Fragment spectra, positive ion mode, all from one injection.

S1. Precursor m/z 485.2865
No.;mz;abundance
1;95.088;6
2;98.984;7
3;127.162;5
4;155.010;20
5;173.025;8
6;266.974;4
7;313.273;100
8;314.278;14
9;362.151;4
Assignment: A weak lead: LPG 16:0, C22H45O9P, [M+H]+. This scan alone may not settle the call. (p = 0.69). Retention time: 9.0 min.
Annotated peaks: 313.273 = C19H37O3+ (loss of C3H9O6P) | 155.010 = C3H8O5P+ | 98.984 = H4O4P+

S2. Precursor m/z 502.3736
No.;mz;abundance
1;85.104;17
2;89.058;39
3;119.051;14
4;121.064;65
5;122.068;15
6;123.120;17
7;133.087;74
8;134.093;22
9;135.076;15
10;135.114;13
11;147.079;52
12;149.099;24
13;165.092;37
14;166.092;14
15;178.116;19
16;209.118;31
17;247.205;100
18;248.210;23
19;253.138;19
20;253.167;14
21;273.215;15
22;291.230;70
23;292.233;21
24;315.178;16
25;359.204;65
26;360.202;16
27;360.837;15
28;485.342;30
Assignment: Ion formula C27H52NO7+; adduct and structure open. This scan alone may not settle the call. Retention time: 9.4 min.

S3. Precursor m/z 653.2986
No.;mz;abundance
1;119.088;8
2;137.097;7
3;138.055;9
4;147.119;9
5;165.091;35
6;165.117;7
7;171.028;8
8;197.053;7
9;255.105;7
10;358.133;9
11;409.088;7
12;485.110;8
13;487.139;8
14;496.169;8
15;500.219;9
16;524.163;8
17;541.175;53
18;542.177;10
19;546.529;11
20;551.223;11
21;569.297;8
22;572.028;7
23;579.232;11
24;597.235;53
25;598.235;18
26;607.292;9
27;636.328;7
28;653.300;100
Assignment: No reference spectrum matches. Formula: undetermined. Losses from the precursor: CH2O2 to 607.292, C4H8 to 597.235. Retention time: 9.7 min.

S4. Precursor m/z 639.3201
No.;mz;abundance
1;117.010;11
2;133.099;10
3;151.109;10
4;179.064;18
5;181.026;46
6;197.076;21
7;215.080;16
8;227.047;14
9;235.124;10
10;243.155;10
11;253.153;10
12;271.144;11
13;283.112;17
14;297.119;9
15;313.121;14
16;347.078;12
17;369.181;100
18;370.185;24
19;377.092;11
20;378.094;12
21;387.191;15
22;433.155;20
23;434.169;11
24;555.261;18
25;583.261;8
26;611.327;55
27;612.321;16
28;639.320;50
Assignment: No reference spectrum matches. Formula: undetermined. Losses from the precursor: CO to 611.327. Retention time: 10.2 min.

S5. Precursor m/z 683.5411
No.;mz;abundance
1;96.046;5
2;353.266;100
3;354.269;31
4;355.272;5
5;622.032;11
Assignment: Ion formula C38H76NaO8+; adduct and structure open. This scan alone may not settle the call. (p = 0.91). Retention time: 10.5 min.

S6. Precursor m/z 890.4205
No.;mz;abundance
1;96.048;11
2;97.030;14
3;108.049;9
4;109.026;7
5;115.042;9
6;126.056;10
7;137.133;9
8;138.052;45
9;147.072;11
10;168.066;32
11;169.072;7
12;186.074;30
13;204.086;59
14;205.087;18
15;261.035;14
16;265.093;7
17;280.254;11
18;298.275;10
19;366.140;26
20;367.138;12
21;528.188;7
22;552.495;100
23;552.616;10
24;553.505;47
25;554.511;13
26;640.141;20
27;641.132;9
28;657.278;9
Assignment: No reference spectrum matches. Formula: undetermined. By mass alone: 137.133 C10H17+, 97.030 C5H5O2+. Retention time: 10.7 min.

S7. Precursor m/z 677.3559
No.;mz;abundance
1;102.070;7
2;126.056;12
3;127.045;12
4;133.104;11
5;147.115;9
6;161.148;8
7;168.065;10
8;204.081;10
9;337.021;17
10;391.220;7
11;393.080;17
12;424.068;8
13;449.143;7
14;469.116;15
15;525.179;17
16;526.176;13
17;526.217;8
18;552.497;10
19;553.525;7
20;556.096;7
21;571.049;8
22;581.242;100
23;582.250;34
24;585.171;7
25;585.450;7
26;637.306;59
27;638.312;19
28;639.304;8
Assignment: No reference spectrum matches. Formula: undetermined. By mass alone: 126.056 C6H8NO2+. Retention time: 11.0 min.

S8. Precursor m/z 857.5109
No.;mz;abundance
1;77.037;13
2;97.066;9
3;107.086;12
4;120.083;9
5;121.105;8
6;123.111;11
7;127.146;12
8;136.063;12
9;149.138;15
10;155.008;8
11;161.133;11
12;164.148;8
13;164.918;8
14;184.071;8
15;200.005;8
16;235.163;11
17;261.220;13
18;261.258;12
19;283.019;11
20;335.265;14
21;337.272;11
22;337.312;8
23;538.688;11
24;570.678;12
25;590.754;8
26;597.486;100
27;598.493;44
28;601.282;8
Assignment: A weak lead: PI 36:5, C45H77O13P, [M+H]+. This ion alone may not settle the call. (p = 0.61). Retention time: 11.1 min.
Annotated peaks: 337.312 = C22H41O2+ | 337.272 = C21H37O3+ | 261.258 = C19H33+ | 261.220 = C18H29O+ | 161.133 = C12H17+ | 107.086 = C8H11+ | 97.066 = C6H9O+

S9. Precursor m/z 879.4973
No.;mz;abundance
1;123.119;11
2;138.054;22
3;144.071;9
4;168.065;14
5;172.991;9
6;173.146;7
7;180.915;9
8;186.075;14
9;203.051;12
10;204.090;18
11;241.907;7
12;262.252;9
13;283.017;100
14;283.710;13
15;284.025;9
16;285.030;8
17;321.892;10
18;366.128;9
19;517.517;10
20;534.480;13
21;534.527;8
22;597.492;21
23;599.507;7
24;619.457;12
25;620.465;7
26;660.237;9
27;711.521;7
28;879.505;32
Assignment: A weak lead: PI 36:5, C45H77O13P, [M+Na]+. (p = 0.58). Retention time: 11.2 min.
Annotated peaks: 879.505 = C45H77NaO13P+ precursor | 599.507 = C39H67O4+ | 597.492 = C39H65O4+ | 172.991 = C2H5O9+

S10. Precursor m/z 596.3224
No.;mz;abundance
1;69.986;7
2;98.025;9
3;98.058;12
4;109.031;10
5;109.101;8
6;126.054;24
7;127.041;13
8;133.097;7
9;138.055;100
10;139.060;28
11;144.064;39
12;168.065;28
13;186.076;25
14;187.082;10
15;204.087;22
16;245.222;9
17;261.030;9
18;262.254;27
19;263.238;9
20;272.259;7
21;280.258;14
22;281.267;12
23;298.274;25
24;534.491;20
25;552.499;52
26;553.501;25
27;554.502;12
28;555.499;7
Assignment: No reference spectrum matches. Formula: undetermined. By mass alone: 109.101 C8H13+. Retention time: 11.8 min.

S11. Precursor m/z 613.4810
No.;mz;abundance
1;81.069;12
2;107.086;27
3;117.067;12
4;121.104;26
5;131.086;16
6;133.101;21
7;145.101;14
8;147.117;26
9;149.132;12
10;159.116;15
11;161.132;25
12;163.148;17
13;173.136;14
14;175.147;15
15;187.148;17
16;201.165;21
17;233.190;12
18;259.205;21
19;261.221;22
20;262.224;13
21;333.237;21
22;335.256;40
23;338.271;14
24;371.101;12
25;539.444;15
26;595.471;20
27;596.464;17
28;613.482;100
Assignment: Best ion formula, uncertain: C39H65O5+. Retention time: 11.9 min.
Annotated peaks: 613.482 = C39H65O5+ precursor | 595.471 = C39H63O4+ (loss of H2O) | 539.444 = C36H59O3+ (loss of C3H6O2) | 335.256 = C21H35O3+ | 261.221 = C18H29O+ | 259.205 = C18H27O+ | 233.190 = C16H25O+ | 201.165 = C15H21+ | 187.148 = C14H19+ | 175.147 = C13H19+ | 163.148 = C12H19+ | 161.132 = C12H17+ | 159.116 = C12H15+ | 149.132 = C11H17+ | 147.117 = C11H15+ | 145.101 = C11H13+ | 133.101 = C10H13+ | 131.086 = C10H11+ | 107.086 = C8H11+ | 81.069 = C6H9+

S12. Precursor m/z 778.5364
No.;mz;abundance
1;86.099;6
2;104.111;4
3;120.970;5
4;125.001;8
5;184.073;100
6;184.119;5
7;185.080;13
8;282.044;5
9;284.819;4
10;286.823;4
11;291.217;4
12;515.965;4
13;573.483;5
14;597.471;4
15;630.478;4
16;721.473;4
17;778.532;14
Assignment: Likely formula C44H76NO8P ([M+H]+, ion C44H77NO8P+). (p = 0.83). Retention time: 12.2 min.
Annotated peaks: 778.532 = C44H77NO8P+ precursor | 291.217 = C15H31O5+ | 185.080 = C9H13O4+ | 184.073 = C5H15NO4P+ | 125.001 = C2H6O4P+ | 120.970 = C2H2O4P+

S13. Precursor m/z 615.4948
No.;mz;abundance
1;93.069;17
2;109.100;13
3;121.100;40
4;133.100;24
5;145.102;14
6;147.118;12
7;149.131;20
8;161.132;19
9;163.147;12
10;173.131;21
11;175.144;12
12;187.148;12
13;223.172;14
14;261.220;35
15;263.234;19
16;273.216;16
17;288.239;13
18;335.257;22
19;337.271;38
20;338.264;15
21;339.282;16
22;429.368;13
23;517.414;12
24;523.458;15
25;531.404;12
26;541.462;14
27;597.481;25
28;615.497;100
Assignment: Ion formula C39H67O5+; adduct and structure open. This scan alone may not settle the call. (p = 0.93). Retention time: 12.4 min.
Annotated peaks: 615.497 = C39H67O5+ precursor | 541.462 = C36H61O3+ (loss of C3H6O2) | 531.404 = C33H55O5+ (loss of C6H12) | 337.271 = C21H37O3+ | 335.257 = C21H35O3+ | 261.220 = C18H29O+ | 187.148 = C14H19+ | 173.131 = C13H17+ | 163.147 = C12H19+ | 161.132 = C12H17+ | 147.118 = C11H15+ | 145.102 = C11H13+ | 133.100 = C10H13+ | 121.100 = C9H13+ | 109.100 = C8H13+ | 93.069 = C7H9+

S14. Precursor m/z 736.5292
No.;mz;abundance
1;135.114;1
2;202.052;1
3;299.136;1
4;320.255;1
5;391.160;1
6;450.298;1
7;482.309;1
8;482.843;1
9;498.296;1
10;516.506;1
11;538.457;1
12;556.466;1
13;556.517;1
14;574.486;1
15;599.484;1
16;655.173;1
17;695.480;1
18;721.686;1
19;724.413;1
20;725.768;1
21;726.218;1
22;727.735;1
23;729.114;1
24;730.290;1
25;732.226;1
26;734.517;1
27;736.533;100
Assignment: Best ion formula, uncertain: C40H75NNaO9+. This ion alone may not settle the call. Retention time: 12.4 min.

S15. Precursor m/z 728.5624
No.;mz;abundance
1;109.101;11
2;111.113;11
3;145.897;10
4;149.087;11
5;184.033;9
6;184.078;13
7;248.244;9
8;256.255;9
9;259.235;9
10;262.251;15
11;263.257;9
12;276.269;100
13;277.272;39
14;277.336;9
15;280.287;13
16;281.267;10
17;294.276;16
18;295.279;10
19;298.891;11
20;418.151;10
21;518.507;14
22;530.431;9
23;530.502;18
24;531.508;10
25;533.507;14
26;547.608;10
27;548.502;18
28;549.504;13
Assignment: A weak lead: HexCer 35:2;O3, C41H77NO9, [M+H]+. (p = 0.58). Retention time: 12.7 min.
Annotated peaks: 549.504 = C39H65O+ (loss of C2H13NO8) | 548.502 = C35H66NO3+ (loss of C6H12O6) | 533.507 = C39H65+ (loss of C2H13NO9) | 276.269 = C19H34N+ | 262.251 = C18H32N+ | 109.101 = C8H13+

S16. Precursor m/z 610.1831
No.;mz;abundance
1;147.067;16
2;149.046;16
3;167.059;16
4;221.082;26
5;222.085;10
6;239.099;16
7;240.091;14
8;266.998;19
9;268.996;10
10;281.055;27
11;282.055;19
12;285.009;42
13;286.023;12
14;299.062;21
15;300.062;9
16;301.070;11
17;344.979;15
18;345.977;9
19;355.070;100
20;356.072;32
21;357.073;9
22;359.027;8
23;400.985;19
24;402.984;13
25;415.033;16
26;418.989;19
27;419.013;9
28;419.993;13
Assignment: Reads as siloxane background ion. This scan alone may not settle the call. (p = 0.93). Retention time: 14.6 min.

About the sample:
Species: Solanum tuberosum
Mass spectrometer: maXis Impact
Preparation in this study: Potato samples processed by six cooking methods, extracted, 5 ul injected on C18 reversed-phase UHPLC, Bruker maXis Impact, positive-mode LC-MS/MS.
This injection: strain: Atlantic; treatment: Baked; method: C18 reversed-phase, positive polarity, maXis Impact; flesh color: White; material: potato tuber
Study: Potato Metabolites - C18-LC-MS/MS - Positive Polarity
Keywords: Potato metabolites
MassIVE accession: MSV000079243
